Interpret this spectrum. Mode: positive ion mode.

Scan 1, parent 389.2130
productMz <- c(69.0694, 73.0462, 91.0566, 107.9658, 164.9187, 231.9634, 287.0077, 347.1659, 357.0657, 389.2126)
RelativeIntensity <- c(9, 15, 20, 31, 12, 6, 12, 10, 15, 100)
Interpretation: Losses from the precursor: C3H6 to 347.1659. The ion is C17H34NaO8+. This ion alone may not settle the call. tR 12.1 min.

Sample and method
Organism: Homo sapiens
Instrument: Orbitrap Fusion Lumos
Study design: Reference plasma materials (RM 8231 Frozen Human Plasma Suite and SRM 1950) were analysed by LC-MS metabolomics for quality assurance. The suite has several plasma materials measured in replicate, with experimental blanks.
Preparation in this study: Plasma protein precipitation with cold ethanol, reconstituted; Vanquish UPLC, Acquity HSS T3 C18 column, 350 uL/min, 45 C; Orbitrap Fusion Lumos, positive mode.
Method: C18 HSS T3, positive mode
Group: suite 1 material A
Extract: cold ethanol protein precipitation
Material: plasma (NIST RM 8231 suite)
Project: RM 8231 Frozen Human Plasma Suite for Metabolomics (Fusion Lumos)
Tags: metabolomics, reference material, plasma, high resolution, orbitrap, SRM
